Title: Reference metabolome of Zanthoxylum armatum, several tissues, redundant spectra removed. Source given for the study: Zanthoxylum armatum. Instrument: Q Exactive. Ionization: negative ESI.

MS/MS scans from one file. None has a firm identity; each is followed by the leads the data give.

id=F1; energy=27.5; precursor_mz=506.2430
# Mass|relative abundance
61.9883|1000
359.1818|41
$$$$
No formula scored well. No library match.

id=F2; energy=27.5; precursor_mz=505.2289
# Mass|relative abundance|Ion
59.0138|242|C2H3O2-
71.0137|62|C3H3O2-
85.0295|41|C4H5O2-
101.0244|51|C4H5O3-
191.0563|51|C7H11O6-
209.1181|1000|C12H17O3-
210.1223|41|
253.0928|115|C9H17O8-
$$$$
Ion formula probably C23H37O12-. (p = 0.64)

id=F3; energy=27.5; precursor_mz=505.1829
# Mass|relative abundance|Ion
72.0090|60|C2H2NO2-
74.0247|73|C2H4NO2-
116.0507|329|C8H6N-
124.0166|82|
139.0402|266|C7H7O3-
142.0661|86|C10H8N-
159.0928|73|C10H11N2-
203.0826|1000|C11H11N2O2-
204.0858|40|
$$$$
Ion formula probably C24H29N2O10-. (p = 0.81)

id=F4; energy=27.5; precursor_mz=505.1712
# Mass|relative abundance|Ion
57.0345|147|C3H5O-
59.0138|163|C2H3O2-
61.9884|80|
71.0139|99|C3H3O2-
83.0140|75|C4H3O2-
85.0295|1000|C4H5O2-
101.0244|59|C4H5O3-
111.0088|146|C5H3O3-
129.0194|412|C5H5O4-
134.0375|162|C8H6O2-•
136.0165|65|
147.0452|135|C9H7O2-
149.0608|121|C9H9O2-
151.0402|159|C8H7O3-
173.0093|145|C6H5O6-
183.1026|149|C10H15O3-
191.0563|110|C7H11O6-
271.0261|63|
277.0707|51|
300.0269|95|
301.1078|87|
357.1189|86|C16H21O9-
$$$$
Ion formula probably C25H29O11-. (p = 0.83)

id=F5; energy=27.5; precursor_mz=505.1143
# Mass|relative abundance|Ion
59.0139|45|C2H3O2-
121.0296|1000|C7H5O2-
313.0719|42|C17H13O6-
417.0982|107|C24H17O7-
505.1146|116|C27H21O10- (precursor)
$$$$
Ion formula probably C27H21O10-. (p = 0.66)

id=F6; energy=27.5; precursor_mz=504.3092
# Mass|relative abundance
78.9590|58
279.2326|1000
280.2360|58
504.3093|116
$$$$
C25H47NO7P-; most likely C25H48NO7P as [M-H]-. No structure assigned.

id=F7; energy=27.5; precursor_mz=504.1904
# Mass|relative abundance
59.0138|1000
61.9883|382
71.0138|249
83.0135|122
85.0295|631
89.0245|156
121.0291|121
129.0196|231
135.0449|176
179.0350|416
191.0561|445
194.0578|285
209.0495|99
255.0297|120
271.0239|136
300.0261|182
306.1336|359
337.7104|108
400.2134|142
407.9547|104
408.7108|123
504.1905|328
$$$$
By mass alone: 129.0196 C5H5O4-, 89.0245 C3H5O3-, 85.0295 C4H5O2-, 83.0135 C4H3O2-, 71.0138 C3H3O2-, 59.0138 C2H3O2-. Often a marker: 89.0245 (lactate); isomers are possible. No formula scored well. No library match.

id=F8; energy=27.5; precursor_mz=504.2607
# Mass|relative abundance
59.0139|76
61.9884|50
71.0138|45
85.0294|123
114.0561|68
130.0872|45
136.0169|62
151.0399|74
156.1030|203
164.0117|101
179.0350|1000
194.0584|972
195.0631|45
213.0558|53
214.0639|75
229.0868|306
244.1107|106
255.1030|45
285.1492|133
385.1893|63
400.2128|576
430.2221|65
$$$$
Candidate ion formulas, none certain: C27H38NO8- (score 0.88, explains 92%). If right, neutral C27H39NO8, [M-H]-. If C27H38NO8-: peaks explained: 400.2128 C23H30NO5-, 255.1030 C16H15O3-, 229.0868 C14H13O3-, 213.0558 C13H9O3-, 179.0350 C9H7O4-, 156.1030 C8H14NO2-, 151.0399 C8H7O3-, 130.0872 C6H12NO2-, 114.0561 C5H8NO2-, 85.0294 C4H5O2-, 71.0138 C3H3O2-, 59.0139 C2H3O2-. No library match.

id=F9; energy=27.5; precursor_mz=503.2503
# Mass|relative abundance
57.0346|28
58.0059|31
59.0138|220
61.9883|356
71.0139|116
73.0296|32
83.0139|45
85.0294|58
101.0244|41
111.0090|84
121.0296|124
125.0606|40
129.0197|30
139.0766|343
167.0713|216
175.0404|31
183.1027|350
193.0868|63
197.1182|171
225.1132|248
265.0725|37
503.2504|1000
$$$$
By mass alone: 129.0197 C5H5O4-, 111.0090 C5H3O3-, 101.0244 C4H5O3-, 85.0294 C4H5O2-, 83.0139 C4H3O2-, 73.0296 C3H5O2-, 71.0139 C3H3O2-, 59.0138 C2H3O2-, 57.0346 C3H5O-. No formula scored well. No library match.

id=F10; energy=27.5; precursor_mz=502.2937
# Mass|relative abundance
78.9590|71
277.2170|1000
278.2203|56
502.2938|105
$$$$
C25H45NO7P-; most likely C25H46NO7P as [M-H]-. No structure assigned.

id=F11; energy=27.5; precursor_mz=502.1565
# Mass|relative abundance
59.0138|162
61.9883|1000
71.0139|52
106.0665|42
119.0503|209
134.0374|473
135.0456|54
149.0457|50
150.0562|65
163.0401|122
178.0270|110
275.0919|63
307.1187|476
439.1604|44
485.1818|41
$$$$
By mass alone: 71.0139 C3H3O2-, 59.0138 C2H3O2-. No formula scored well. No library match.

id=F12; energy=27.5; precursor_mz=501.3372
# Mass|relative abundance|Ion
149.0972|282|C10H13O-
163.1129|1000|C11H15O-
325.2170|310|C22H29O2-
337.2177|131|C23H29O2-
501.3375|991|C34H45O3- (precursor)
$$$$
[M-H]- of C34H46O3; a weak lead is Cc1cc(Cc2cc(C(C)(C)C)cc(Cc3cc(C)cc(C(C)(C)C)c3O)c2O)c(O)c(C(C)(C)C)c1 or something close to it. (p = 0.50).
Possible structures for C34H46O3 [M-H]- (probability): Cc1cc(Cc2cc(C(C)(C)C)cc(Cc3cc(C)cc(C(C)(C)C)c3O)c2O)c(O)c(C(C)(C)C)c1 42%; Cc1cc(C(C)(C)C)cc(Cc2cc(C(C)(C)C)cc(Cc3cc(C(C)(C)C)cc(C)c3O)c2O)c1O 29%; Cc1cc(Cc2ccc(C(C)(C)C)c(Cc3cc(C)cc(C(C)(C)C)c3O)c2O)c(O)c(C(C)(C)C)c1 4%; not listed 25%

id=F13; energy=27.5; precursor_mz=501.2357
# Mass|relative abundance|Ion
57.0345|77|C3H5O-
59.0138|343|C2H3O2-
71.0139|182|C3H3O2-
85.0296|160|C4H5O2-
89.0245|115|C3H5O3-
93.0347|64|C6H5O-
101.0246|126|C4H5O3-
113.0247|67|C5H5O3-
137.0247|67|C7H5O3-
139.0766|243|C8H11O2-
167.0714|161|C9H11O3-
173.0819|67|C8H13O4-
183.1028|254|C10H15O3-
197.1185|102|C11H17O3-
225.1134|177|C12H17O4-
255.0304|57|
271.0252|102|
300.0277|246|
301.0347|107|
335.1349|220|C14H23O9-
463.0888|250|
501.2354|1000|C24H37O11- (precursor)
$$$$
Ion formula probably C24H37O11-. (p = 0.61)

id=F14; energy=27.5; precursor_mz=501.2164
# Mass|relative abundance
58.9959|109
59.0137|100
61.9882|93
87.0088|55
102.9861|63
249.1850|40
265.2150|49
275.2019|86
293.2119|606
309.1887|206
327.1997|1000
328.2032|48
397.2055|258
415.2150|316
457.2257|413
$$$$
By mass alone: 87.0088 C3H3O3-, 59.0137 C2H3O2-. No formula scored well. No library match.

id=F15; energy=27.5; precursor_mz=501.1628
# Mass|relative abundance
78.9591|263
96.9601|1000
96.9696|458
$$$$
Candidate ion formulas, none certain: C26H30ClN2O4S- (score 0.24, explains 95%). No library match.
